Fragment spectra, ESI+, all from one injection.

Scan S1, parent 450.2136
145.050[17] (C6H9O4+)
146.061[3]
174.056[4]
175.063[6]
186.092[4] (C12H12NO+)
191.058[34] (C10H9NO3+•)
257.142[8]
274.144[51] (C16H20NO3+)
275.152[3]
276.160[100] (C16H22NO3+)
418.187[19] (C22H28NO7+)
450.214[13] (precursor)
Best ion formula, uncertain: C23H32NO8+. tR 13.8 min.

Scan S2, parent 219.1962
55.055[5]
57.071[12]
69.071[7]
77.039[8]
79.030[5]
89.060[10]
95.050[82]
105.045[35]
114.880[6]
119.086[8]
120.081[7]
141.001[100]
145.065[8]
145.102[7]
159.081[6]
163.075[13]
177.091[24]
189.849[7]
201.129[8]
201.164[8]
Best ion formula, uncertain: C12H27O3+. The call may need more than this one scan. tR 14.0 min.

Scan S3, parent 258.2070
55.055[12] (C4H7+)
57.071[23] (C4H9+)
81.071[3]
86.097[100] (C5H12N+)
109.102[3]
127.112[9] (C8H15O+)
132.045[6]
132.102[78] (C6H14NO2+)
146.061[8]
158.060[4]
159.068[14]
160.040[3]
160.076[8]
162.055[14]
172.076[8]
174.055[9]
175.063[2]
176.071[3]
184.076[11]
185.084[6]
186.055[4]
188.071[4]
198.092[34]
199.100[4]
202.087[2]
212.107[7]
212.202[4]
226.123[6]
240.139[4]
Best ion formula, uncertain: C14H28NO3+. This ion alone may not settle the call. tR 13.8 min.

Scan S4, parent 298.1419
56.050[7] (C3H6N+)
57.071[3] (C4H9+)
64.911[1]
67.074[1]
69.071[1]
71.087[5] (C5H11+)
74.061[8] (C3H8NO+)
81.071[3] (C6H9+)
85.102[2] (C6H13+)
95.086[2] (C7H11+)
98.061[10] (C5H8NO+)
102.056[23] (C4H8NO2+)
133.065[3] (C9H9O+)
134.069[3]
137.133[1]
144.066[9] (C6H10NO3+)
155.144[4] (C10H19O+)
155.149[1]
180.900[1]
197.154[19]
199.025[2] (C9H6NNaO3+•)
200.033[3] (C9H7NNaO3+)
212.135[1]
240.197[1]
266.152[1]
282.148[1]
288.722[1]
298.142[100] (precursor)
Likely formula C16H21NO3 ([M+Na]+, ion C16H21NNaO3+). This ion alone may not settle the call. tR 13.7 min.

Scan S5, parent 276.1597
55.019[5] (C3H3O+)
55.055[29] (C4H7+)
57.071[100] (C4H9+)
67.055[17] (C5H7+)
69.071[5] (C5H9+)
79.055[9] (C6H7+)
81.071[8] (C6H9+)
83.050[3]
83.086[5] (C6H11+)
97.102[59] (C7H13+)
106.066[2]
107.086[29] (C8H11+)
109.102[12] (C8H13+)
125.097[86] (C8H13O+)
127.112[42] (C8H15O+)
132.045[50] (C8H6NO+)
134.060[61] (C8H8NO+)
146.060[28] (C9H8NO+)
160.040[47] (C9H6NO2+)
160.076[4] (C10H10NO+)
162.055[37] (C9H8NO2+)
174.056[16] (C10H8NO2+)
174.092[5] (C11H12NO+)
176.071[18] (C10H10NO2+)
178.050[66] (C9H8NO3+)
184.077[2]
188.071[3]
188.144[3]
200.108[3]
202.160[3]
212.144[4]
230.154[11] (C15H20NO+)
232.170[3]
240.139[8] (C16H18NO+)
258.150[63] (C16H20NO2+)
276.160[17] (precursor)
Likely formula C16H21NO3 ([M+H]+, ion C16H22NO3+). tR 13.7 min.
Candidates for C16H21NO3 [M+H]+, with the chance of each: 3-Heptyl-3-hydroxy-2,4(1H,3H)-quinoline-dione, CCCCCCCC1(O)C(=O)c2ccccc2N=C1O 0.28; other 0.72

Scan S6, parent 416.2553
119.086[100] (C9H11+)
120.089[54]
259.181[13] (C16H23N2O+)
285.160[18] (C17H21N2O2+)
Best ion formula, uncertain: C23H34N3O4+. This ion alone may not settle the call. tR 13.9 min.

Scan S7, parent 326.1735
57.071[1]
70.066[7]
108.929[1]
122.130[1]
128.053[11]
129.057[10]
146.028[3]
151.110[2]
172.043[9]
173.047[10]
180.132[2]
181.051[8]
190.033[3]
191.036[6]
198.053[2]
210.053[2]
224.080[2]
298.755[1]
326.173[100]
Best ion formula, uncertain: C18H25NNaO3+. This ion alone may not settle the call. tR 14.1 min.

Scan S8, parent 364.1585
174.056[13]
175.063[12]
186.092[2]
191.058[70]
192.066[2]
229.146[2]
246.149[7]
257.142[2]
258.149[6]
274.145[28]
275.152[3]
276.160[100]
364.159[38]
Formula candidates: C19H26NO4S+, score 0.85. If right, neutral C19H25NO4S, [M+H]+. If C19H26NO4S+: main product ions: 276.160 C16H22NO3+, 274.145 C16H20NO3+, 258.149 C16H20NO2+, 246.149 C15H20NO2+, 174.056 C10H8NO2+. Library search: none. tR 14.0 min.

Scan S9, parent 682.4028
57.913[4]
60.044[4]
63.050[4]
69.071[5] (C5H9+)
71.050[20] (C4H7O+)
81.071[9] (C6H9+)
83.050[6] (C5H7O+)
85.029[39] (C4H5O2+)
86.000[4]
101.130[5]
111.045[7] (C6H7O2+)
117.055[5] (C5H9O3+)
123.117[12] (C9H15+)
129.055[26] (C6H9O3+)
147.066[6] (C6H11O4+)
149.097[28] (C10H13O+)
167.107[67] (C10H15O2+)
185.118[100] (C10H17O3+)
203.108[5] (C13H15O2+)
203.129[6] (C10H19O4+)
307.757[5]
326.990[5]
415.985[5]
447.744[6]
479.938[6]
496.354[5]
510.483[5]
640.832[5]
Best ion formula, uncertain: C32H60NO14+. tR 14.1 min.

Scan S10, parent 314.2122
53.907[2]
70.035[2]
80.916[2]
100.070[2]
120.992[2]
136.114[2]
144.102[4] (C7H14NO2+)
170.022[22]
172.076[12] (C11H10NO+)
184.077[2] (C12H10NO+)
188.033[18]
198.092[15] (C13H12NO+)
294.094[2]
296.202[41] (C20H26NO+)
314.212[100] (precursor)
Best ion formula, uncertain: C20H28NO2+. tR 14.0 min.
Candidates for C20H27NO2 [M+H]+, with the chance of each: Kobusine, C=C1C2CC3C4N5CC6(C)CCCC47C6C5CC3(C1O)C7C2O 0.11; C=C1C2CC3C4N5CC6(C)CCCC47C(C2)C3(CC5(O)C67)C1O 0.10; C=C1CC23CC4(O)C5C6(C)CCCC57C(C2C(O)C1CC37)N4C6 0.08; 3-ethyl-2-[(E)-1-hydroxynon-2-enyl]-1H-quinolin-4-one, CCCCCCC=CC(O)c1[nH]c2ccccc2c(=O)c1CC 0.04; other 0.67

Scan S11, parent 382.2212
51.951[1]
56.957[1]
58.927[1]
71.101[1]
162.115[1]
205.157[13] (C12H22NaO+)
281.173[14] (C14H26NaO4+)
382.221[100] (precursor)
Best ion formula, uncertain: C18H33NNaO6+. tR 13.9 min.
Candidates for C18H33NO6 [M+Na]+, with the chance of each: OCC1NC(C(O)CCCCC2CCCC3(CCCO3)O2)C(O)C1O 0.21; OCC1NC(C(O)CCCC2CCCC3(CCCCO3)O2)C(O)C1O 0.06; other 0.73

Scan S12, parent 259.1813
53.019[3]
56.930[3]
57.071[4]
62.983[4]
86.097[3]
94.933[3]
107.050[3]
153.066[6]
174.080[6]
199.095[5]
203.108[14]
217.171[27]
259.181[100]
Mass differences fit C2H2O to 217.171. By mass alone: 107.050 C7H7O+, 86.097 C5H12N+. No confident formula. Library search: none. tR 14.0 min.

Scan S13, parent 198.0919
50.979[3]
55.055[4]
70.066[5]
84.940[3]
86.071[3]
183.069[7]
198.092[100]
Likely formula C13H11NO ([M+H]+, ion C13H12NO+). tR 13.8 min.

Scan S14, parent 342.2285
55.019[43] (C3H3O+)
56.050[16] (C3H6N+)
57.071[3]
70.066[3]
71.086[9] (C5H11+)
74.061[12] (C3H8NO+)
81.071[4]
83.086[4]
85.029[2]
95.086[7] (C7H11+)
96.005[2]
102.056[11] (C4H8NO2+)
110.061[9] (C6H8NO+)
114.056[100] (C5H8NO2+)
128.071[4]
138.055[4] (C7H8NO2+)
155.143[10] (C10H19O+)
156.066[23] (C7H10NO3+)
181.160[3]
197.155[16] (C12H21O2+)
209.154[19] (C13H21O2+)
229.155[8]
241.180[4] (C14H25O3+)
271.055[2]
282.207[2]
284.223[4]
310.202[4] (C17H28NO4+)
342.228[8] (precursor)
Best ion formula, uncertain: C18H32NO5+. tR 13.9 min.

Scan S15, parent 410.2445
130.120[2]
139.087[35] (C7H11N2O+)
146.910[2]
151.087[100] (C8H11N2O+)
186.908[3]
192.048[3]
210.059[3]
260.165[27] (C16H22NO2+)
273.096[2]
289.009[10]
333.990[4]
410.245[9] (precursor)
Likely formula C24H31N3O3 ([M+H]+, ion C24H32N3O3+). tR 14.1 min.

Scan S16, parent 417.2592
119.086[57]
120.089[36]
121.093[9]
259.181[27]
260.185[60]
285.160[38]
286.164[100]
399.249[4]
By mass alone: 119.086 C9H11+. No confident formula. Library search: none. tR 14.0 min.

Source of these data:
Sample origin: Pseudomonas putida
MS platform: Q Exactive
Preparation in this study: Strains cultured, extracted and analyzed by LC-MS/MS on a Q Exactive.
Sample metadata: strain: NA-1
Title: Tiny Earth JGI strains Batch 1
Keywords: Tiny Earth, JGI, Antibiotic Discovery
